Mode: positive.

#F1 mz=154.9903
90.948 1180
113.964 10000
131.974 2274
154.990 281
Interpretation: Reads as inorganic or metal-containing ion. Estimated probability 0.65. Elutes at 0.5 min.

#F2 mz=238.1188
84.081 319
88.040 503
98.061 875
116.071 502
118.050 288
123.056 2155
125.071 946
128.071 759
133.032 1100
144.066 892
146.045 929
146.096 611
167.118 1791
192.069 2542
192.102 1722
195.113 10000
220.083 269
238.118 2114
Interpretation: Likely formula C11H15N3O3 ([M+H]+, ion C11H16N3O3+). Likely class: Carboxylic acids and derivatives. A better scan would help confirm this. Estimated probability 0.77. Elutes at 0.4 min.
Structure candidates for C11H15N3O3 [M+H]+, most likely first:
  O=C(O)C1CCCN1C(=O)CCc1c[nH]cn1 (in silico): 0.16
  other: 0.84

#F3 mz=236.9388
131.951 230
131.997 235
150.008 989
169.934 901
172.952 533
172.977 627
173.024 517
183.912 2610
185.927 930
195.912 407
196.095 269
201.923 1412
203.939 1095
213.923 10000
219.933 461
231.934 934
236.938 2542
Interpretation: Reads as inorganic or metal-containing ion. Estimated probability 0.80. Elutes at 0.7 min.

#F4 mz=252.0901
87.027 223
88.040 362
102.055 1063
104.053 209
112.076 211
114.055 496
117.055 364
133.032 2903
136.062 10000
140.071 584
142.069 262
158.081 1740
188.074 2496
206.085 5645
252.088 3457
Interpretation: Main product ions: 206.085 C8H16NO3S+, 133.032 C5H9O2S+. Likely formula C9H17NO5S ([M+H]+, ion C9H18NO5S+). Likely class: Carboxylic acids and derivatives. Estimated probability 0.98. Elutes at 0.4 min.
Structure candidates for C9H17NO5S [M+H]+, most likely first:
  CSCCC(NC(C(=O)O)C(C)O)C(=O)O (in silico): 0.15
  CSCCC(NC(CCO)C(=O)O)C(=O)O (in silico): 0.06
  other: 0.79

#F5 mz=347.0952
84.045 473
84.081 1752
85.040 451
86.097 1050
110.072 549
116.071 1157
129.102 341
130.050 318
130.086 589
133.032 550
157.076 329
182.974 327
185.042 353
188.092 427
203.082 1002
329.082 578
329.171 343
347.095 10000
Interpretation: Mass differences fit C6H10O5 to 185.042. Fragments with one fitting formula: 116.071 C5H10NO2+, 86.097 C5H12N+, 84.081 C5H10N+. Often a marker: 86.097 (leucine or isoleucine immonium), 84.081 (lysine or pipecolate immonium); isomers are possible. Elutes at 0.4 min.

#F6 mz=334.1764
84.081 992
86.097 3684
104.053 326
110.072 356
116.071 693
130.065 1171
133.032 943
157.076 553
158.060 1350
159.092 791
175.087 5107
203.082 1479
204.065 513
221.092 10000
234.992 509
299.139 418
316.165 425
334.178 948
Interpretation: Likely formula C17H23N3O4 ([M+H]+, ion C17H24N3O4+). A better scan would help confirm this. Estimated probability 0.87. Elutes at 0.4 min.

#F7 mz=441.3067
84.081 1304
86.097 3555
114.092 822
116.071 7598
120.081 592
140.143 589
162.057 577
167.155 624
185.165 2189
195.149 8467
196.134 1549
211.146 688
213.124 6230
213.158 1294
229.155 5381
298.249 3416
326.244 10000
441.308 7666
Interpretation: Likely formula C22H40N4O5 ([M+H]+, ion C22H41N4O5+). Estimated probability 0.75. Elutes at 0.4 min.

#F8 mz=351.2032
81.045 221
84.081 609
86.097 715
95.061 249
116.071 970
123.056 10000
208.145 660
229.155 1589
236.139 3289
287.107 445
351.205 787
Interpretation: Likely formula C17H26N4O4 ([M+H]+, ion C17H27N4O4+). Likely class: Carboxylic acids and derivatives. Estimated probability 0.79. Elutes at 0.4 min.

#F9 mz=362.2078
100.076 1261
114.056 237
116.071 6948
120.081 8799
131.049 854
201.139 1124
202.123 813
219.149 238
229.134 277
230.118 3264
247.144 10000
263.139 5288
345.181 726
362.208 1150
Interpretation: Peaks explained: 263.139 C14H19N2O3+, 247.144 C14H19N2O2+, 120.081 C8H10N+, 116.071 C5H10NO2+. [M+H]+ of C19H27N3O4; a weak lead is Val-Phe-Pro, CC(C)C(N)C(=O)NC(Cc1ccccc1)C(=O)N1CCCC1C(=O)O or something close to it. Likely class: Carboxylic acids and derivatives. Estimated probability 0.52. Elutes at 0.4 min.

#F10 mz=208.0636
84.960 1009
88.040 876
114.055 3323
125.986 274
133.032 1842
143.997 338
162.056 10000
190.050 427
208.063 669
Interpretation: Likely calcium adduct ion: CaC7H12N4O+. Estimated probability 0.51. Elutes at 0.4 min.

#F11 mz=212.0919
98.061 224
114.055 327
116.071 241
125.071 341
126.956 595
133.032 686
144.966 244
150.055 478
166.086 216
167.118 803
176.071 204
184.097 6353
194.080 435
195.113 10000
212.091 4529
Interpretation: Composition C10H14NO4+; not identified further. This ion alone may not settle the call. Elutes at 0.4 min.

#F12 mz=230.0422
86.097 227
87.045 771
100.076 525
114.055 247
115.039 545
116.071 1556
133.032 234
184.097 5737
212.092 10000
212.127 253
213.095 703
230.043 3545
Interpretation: Composition C10H9NNaO4+; not identified further. This ion alone may not settle the call. Much of the strong signal is not assigned to this ion. Elutes at 0.4 min.

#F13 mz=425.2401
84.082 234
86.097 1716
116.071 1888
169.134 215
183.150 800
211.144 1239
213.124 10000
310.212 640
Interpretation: Assigned ions: 213.124 C10H17N2O3+, 116.071 C5H10NO2+. Tentative composition C20H33N4O6+. Likely class: Polypeptides. Estimated probability 0.80. Elutes at 0.4 min.

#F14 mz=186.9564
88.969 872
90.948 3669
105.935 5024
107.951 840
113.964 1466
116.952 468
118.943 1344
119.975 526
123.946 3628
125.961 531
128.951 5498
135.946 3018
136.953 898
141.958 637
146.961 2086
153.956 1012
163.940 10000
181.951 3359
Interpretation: Reads as inorganic or metal-containing ion. Estimated probability 0.80. Elutes at 0.7 min.

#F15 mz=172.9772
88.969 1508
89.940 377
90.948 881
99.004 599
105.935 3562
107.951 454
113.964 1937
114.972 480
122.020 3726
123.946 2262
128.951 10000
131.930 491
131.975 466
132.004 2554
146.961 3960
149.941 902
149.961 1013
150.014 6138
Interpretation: Reads as inorganic or metal-containing ion. Estimated probability 0.80. Elutes at 0.6 min.

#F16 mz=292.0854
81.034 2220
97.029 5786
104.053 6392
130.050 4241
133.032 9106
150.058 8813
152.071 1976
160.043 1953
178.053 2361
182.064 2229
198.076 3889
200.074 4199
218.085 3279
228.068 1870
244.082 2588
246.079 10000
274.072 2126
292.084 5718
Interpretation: Fragments: 246.079 C10H16NO4S+, 150.058 C5H12NO2S+, 133.032 C5H9O2S+. Likely formula C11H17NO6S ([M+H]+, ion C11H18NO6S+). Likely class: Carboxylic acids and derivatives. Estimated probability 0.86. Elutes at 0.4 min.
Structure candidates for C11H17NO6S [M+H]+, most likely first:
  CSCCC(NC(=O)C(=O)CCCC(=O)O)C(=O)O (in silico): 0.10
  CSCCC(NC(=O)CCCC(=O)C(=O)O)C(=O)O (in silico): 0.08
  other: 0.82

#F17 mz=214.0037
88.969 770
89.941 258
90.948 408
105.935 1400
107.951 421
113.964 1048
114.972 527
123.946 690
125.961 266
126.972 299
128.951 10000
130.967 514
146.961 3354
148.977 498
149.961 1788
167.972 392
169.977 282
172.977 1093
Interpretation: Reads as inorganic or metal-containing ion. Estimated probability 0.80. Elutes at 0.5 min.

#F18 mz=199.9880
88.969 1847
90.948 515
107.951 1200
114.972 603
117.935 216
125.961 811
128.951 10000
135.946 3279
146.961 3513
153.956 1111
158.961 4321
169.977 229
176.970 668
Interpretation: Reads as inorganic or metal-containing ion. Estimated probability 0.80. Elutes at 1.0 min.

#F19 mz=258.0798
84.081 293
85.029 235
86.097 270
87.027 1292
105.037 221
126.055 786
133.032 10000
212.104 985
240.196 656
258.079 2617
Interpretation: Candidate ion formulas, none certain: C11H16NO4S+ (66% of fragment height). Fragments with one fitting formula: 126.055 C6H8NO2+. Elutes at 0.4 min.

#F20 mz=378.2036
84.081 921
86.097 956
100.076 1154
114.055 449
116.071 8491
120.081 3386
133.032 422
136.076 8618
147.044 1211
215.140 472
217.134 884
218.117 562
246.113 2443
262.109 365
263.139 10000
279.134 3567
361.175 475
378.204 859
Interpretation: Fragments: 279.134 C14H19N2O4+, 263.139 C14H19N2O3+, 246.113 C14H16NO3+, 136.076 C8H10NO+, 120.081 C8H10N+, 116.071 C5H10NO2+. [M+H]+ of C19H27N3O5; a weak lead is Val-Tyr-Pro, CC(C)C(N)C(=O)NC(Cc1ccc(O)cc1)C(=O)N1CCCC1C(=O)O or something close to it. Likely class: Carboxylic acids and derivatives. Estimated probability 0.52. Elutes at 0.4 min.
Structure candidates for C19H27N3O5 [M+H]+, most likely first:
  Val-Tyr-Pro, CC(C)C(N)C(=O)NC(Cc1ccc(O)cc1)C(=O)N1CCCC1C(=O)O: 0.13
  NCCCCC(=O)NC(Cc1ccc(O)cc1)C(=O)N1CCCC1C(=O)O (in silico): 0.11
  Tyr-Val-Pro, CC(C)C(NC(=O)C(N)Cc1ccc(O)cc1)C(=O)N1CCCC1C(=O)O: 0.07
  other: 0.69

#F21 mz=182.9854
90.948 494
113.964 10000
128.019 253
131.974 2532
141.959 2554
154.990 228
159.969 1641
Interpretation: Reads as inorganic or metal-containing ion. Estimated probability 0.80. Elutes at 0.4 min.

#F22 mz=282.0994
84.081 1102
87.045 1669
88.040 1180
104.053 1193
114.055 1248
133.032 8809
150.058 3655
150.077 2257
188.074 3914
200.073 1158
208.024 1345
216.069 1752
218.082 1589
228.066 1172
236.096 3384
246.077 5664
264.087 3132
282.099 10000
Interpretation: Mass differences fit C5H8O4 to 150.058. Fragments with one fitting formula: 114.055 C5H8NO2+, 88.040 C3H6NO2+, 87.045 C4H7O2+. Elutes at 0.4 min.

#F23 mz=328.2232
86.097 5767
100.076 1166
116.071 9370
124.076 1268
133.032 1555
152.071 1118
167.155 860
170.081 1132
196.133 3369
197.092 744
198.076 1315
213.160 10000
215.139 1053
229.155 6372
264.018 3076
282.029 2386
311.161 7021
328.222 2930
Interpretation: Main product ions: 229.155 C11H21N2O3+, 213.160 C11H21N2O2+, 116.071 C5H10NO2+. Likely formula C16H29N3O4 ([M+H]+, ion C16H30N3O4+). Estimated probability 0.82. Elutes at 0.4 min.
Structure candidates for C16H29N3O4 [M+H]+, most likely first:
  Leu-Val-Pro, CC(C)CC(N)C(=O)NC(C(=O)N1CCCC1C(=O)O)C(C)C: 0.08
  Val-Leu-Pro, CC(C)CC(NC(=O)C(N)C(C)C)C(=O)N1CCCC1C(=O)O: 0.06
  Ile-Val-Pro, CCC(C)C(N)C(=O)NC(C(=O)N1CCCC1C(=O)O)C(C)C: 0.06
  Val-Ile-Pro, CCC(C)C(NC(=O)C(N)C(C)C)C(=O)N1CCCC1C(=O)O: 0.03
  other: 0.77

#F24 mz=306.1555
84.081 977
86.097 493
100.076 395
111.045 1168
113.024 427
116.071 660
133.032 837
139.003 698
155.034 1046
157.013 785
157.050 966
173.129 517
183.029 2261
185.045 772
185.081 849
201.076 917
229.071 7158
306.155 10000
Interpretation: Tentative composition C13H24NO7+. A better scan would help confirm this. Estimated probability 0.73. Elutes at 0.4 min.

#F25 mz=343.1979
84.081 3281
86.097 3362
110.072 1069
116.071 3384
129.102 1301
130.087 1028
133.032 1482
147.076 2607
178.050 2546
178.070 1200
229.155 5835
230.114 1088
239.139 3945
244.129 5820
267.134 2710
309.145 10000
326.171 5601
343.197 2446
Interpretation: Assigned ions: 326.171 C15H24N3O5+, 244.129 C10H18N3O4+, 229.155 C11H21N2O3+. Tentative composition C15H27N4O5+. Estimated probability 0.69. Elutes at 0.4 min.

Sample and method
Sample origin: Mus musculus
Instrument: Q Exactive
This injection: treatment: iron-deficient diet; diet phase: returned to normal diet; material: feces; health: healthy; extract: methanol-water (4:1); time: day 12; method: C18 reverse phase, ESI positive, Q Exactive, microflow
Data set: 09182020 Mouse diet study microflow
Keywords: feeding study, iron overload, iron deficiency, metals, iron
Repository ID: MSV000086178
